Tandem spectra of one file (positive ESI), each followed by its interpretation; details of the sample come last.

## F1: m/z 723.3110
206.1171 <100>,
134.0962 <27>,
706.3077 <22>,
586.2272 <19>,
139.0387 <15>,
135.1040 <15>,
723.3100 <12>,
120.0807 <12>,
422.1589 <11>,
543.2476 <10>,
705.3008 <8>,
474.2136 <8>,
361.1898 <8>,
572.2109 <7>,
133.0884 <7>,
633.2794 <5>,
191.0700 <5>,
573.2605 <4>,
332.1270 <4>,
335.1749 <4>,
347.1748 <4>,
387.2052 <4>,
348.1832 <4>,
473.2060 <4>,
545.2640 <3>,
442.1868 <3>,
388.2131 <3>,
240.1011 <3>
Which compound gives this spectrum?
Neutral losses: C6H12O6 to 543.2476. Low-mass fragments fit 134.0962 C9H12N+, 120.0807 C8H10N+. Ranked ion formulas (unconfirmed): C38H47N2O12+ (score 0.15, explains 100%). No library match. RT 300 s.

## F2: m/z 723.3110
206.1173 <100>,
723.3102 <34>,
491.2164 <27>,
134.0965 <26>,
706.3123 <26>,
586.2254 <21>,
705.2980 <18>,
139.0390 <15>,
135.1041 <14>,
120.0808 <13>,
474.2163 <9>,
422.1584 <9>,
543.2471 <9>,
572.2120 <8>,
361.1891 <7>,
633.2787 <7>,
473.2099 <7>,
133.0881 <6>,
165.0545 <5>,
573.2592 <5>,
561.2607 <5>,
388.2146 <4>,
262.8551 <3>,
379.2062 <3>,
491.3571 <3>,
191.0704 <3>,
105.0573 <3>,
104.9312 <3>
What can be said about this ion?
Low-mass fragments fit 134.0965 C9H12N+, 120.0808 C8H10N+. No formula scored well. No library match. RT 302 s.

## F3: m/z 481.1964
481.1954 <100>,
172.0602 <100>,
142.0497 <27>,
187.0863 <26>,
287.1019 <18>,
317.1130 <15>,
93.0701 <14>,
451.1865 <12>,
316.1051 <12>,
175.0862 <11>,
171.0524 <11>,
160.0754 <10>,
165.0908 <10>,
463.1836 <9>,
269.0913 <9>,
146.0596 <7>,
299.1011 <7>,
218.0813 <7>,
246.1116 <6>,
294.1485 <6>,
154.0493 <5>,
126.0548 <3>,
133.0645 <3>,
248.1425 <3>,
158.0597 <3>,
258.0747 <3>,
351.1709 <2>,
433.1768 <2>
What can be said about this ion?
Neutral losses: CH2O to 451.1865. Ion C26H29N2O7+, likely [M+H]+ of C26H28N2O7; structure open. RT 322 s.

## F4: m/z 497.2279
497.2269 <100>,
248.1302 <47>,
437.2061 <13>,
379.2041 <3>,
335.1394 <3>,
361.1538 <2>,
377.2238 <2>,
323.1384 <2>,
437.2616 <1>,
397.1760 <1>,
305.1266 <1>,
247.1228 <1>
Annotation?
Neutral losses: C2H4O2 to 437.2061. Ranked ion formulas (unconfirmed): C27H33N2O7+ (score 0.64, explains 77%). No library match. RT 321 s.

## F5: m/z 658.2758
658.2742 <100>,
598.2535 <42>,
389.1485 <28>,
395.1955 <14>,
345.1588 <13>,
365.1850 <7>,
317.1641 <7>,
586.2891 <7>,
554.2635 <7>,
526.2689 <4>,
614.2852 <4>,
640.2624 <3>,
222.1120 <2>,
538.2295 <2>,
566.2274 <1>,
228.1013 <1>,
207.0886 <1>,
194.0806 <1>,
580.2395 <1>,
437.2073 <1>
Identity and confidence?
Neutral losses: C2H4O2 to 598.2535. Ranked ion formulas (unconfirmed): C36H40N3O9+ (score 0.19, explains 96%). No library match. RT 323 s.

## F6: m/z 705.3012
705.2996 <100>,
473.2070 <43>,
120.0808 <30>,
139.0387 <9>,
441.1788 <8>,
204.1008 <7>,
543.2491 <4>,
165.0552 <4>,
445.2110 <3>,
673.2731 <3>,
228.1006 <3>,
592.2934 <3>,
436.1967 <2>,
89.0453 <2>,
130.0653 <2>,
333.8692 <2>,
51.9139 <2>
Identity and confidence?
Neutral losses: C6H10O5 to 543.2491. Low-mass fragments fit 130.0653 C9H8N+, 120.0808 C8H10N+. No formula scored well. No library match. RT 302 s.

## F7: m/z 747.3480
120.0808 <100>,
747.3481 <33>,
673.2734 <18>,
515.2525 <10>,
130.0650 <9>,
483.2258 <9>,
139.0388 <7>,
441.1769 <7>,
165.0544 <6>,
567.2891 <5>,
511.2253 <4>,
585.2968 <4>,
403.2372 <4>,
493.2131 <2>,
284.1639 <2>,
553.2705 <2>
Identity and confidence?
Low-mass fragments fit 130.0650 C9H8N+, 120.0808 C8H10N+. No formula scored well. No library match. RT 319 s.

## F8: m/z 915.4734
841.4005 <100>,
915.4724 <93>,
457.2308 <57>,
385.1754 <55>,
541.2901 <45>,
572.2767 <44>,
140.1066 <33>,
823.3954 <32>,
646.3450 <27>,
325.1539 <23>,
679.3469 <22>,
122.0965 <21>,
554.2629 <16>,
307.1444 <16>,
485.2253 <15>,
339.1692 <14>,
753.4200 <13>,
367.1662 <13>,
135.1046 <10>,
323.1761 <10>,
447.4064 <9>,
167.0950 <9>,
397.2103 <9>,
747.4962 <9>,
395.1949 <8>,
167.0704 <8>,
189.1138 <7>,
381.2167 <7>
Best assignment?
Neutral losses: C6H10O5 to 753.4200. Best ion formula, uncertain: C47H72NaO16+. Another ion of the same compound would help confirm this. RT 314 s.

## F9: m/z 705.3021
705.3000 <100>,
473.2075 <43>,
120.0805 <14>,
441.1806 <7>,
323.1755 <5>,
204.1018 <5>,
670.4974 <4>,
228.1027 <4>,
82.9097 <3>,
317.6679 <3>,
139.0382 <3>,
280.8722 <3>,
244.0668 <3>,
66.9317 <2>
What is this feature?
Low-mass fragments fit 120.0805 C8H10N+. Ranked ion formulas (unconfirmed): C38H45N2O11+ (score 0.13, explains 66%). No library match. RT 299 s.

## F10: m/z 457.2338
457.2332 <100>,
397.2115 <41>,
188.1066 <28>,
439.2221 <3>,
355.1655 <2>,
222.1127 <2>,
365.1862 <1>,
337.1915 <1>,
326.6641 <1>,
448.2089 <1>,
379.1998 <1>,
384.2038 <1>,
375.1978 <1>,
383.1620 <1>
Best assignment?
Neutral losses: C2H4O2 to 397.2115. Likely Vindoline, CCC12C=CCN3CCC4(c5ccc(OC)cc5N(C)C4C(O)(C(=O)OC)C1OC(C)=O)C32 (C25H32N2O6, [M+H]+). Likely class: Plumeran-type alkaloids. RT 318 s.
Structure candidates for C25H32N2O6 [M+H]+, most likely first: 0.79 Vindoline, CCC12C=CCN3CCC4(c5ccc(OC)cc5N(C)C4C(O)(C(=O)OC)C1OC(C)=O)C32; 0.07 CCC12C=CCN3CCC4(c5cc(C)c(OC)cc5NC4C(O)(C(=O)OC)C1OC(C)=O)C32; 0.14 not listed

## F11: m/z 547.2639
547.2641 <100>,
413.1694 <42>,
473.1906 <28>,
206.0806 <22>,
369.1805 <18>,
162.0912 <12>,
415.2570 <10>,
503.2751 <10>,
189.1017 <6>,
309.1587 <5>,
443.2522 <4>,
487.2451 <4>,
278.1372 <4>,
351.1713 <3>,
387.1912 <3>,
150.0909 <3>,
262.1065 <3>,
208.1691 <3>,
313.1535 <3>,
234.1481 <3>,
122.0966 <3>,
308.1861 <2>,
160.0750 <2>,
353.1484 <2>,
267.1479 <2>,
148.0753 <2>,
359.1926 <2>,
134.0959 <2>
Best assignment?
Neutral losses: CO2 to 503.2751. Low-mass fragments fit 122.0966 C8H12N+. Ranked ion formulas (unconfirmed): C28H39N2O9+ (score 0.09, explains 100%). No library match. RT 308 s.

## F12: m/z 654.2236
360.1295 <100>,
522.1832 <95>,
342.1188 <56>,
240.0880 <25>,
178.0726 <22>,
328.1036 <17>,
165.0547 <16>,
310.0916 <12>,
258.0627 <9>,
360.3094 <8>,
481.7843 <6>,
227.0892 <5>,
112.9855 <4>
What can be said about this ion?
Neutral losses: C5H8O4 to 522.1832. Best ion formula, uncertain: C26H40NO18+. RT 305 s.

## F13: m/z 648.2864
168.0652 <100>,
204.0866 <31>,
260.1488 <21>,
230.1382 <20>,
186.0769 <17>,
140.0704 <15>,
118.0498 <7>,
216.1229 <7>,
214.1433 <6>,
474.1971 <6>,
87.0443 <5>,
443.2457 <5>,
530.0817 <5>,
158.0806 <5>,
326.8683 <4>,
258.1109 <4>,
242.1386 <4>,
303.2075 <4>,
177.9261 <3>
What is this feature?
Best ion formula, uncertain: C29H46NO15+. A better scan would help confirm this. RT 309 s.

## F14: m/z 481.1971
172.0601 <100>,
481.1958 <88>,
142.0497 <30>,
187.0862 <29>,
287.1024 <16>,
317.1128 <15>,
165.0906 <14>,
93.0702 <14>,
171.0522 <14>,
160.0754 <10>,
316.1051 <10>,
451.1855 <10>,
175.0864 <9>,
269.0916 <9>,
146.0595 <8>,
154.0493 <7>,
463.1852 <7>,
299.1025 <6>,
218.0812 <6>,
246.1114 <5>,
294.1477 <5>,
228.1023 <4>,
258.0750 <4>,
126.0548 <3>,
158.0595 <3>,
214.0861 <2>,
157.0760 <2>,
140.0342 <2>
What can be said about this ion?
Ion C26H29N2O7+, likely [M+H]+ of C26H28N2O7; structure open. RT 320 s.

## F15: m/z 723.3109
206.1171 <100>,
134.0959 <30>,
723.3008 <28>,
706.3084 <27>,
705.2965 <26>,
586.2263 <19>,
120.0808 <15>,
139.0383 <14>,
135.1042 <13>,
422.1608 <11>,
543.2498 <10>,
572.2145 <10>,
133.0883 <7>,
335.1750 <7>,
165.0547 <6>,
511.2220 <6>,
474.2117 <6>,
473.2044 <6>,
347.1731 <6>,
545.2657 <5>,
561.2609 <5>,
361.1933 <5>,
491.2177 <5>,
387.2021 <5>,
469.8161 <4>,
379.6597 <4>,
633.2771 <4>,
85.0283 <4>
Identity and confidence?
Neutral losses: C6H12O6 to 543.2498. Low-mass fragments fit 134.0959 C9H12N+, 120.0808 C8H10N+. Ranked ion formulas (unconfirmed): C36H48N2NaO12+ (score 0.12, explains 100%). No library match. RT 299 s.

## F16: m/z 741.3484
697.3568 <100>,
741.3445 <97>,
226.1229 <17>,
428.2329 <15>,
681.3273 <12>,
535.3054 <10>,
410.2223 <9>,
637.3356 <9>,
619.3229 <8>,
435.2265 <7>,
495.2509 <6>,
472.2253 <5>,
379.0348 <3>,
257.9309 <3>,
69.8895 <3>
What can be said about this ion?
Neutral losses: CO2 to 697.3568, C2H4O2 to 681.3273. No formula scored well. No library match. RT 324 s.

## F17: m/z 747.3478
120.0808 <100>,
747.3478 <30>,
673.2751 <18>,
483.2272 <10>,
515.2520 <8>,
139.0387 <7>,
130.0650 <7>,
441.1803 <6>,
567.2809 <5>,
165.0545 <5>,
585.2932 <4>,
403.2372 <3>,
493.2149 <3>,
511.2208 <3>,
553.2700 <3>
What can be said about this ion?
Low-mass fragments fit 130.0650 C9H8N+, 120.0808 C8H10N+. No formula scored well. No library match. RT 318 s.

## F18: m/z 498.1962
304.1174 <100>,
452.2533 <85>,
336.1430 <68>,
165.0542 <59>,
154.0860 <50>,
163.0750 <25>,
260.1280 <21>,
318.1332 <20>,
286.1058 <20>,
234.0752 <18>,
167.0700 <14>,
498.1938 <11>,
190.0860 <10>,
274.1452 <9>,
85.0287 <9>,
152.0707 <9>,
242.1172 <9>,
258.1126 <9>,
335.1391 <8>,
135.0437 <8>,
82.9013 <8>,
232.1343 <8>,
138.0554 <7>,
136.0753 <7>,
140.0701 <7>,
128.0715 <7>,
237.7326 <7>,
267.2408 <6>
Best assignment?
Neutral losses: C6H10O5 to 336.1430, C6H12O6 to 318.1332. Ion C23H32NO11+, likely [M+H]+ of C23H31NO11; structure open. RT 307 s.

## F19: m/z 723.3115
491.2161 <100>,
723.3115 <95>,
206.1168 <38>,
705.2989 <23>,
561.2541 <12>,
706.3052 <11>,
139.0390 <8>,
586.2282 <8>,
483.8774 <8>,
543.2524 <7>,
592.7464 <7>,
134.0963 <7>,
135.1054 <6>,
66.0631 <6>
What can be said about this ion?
Low-mass fragments fit 139.0390 C7H7O3+, 134.0963 C9H12N+. No formula scored well. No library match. RT 304 s.

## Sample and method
Species: Catharanthus roseus
Acquired on: Orbitrap Fusion
Setting: botanical garden, adult live plants
Material: leaf
Dataset: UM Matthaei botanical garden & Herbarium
Keywords: Plant peptides
MassIVE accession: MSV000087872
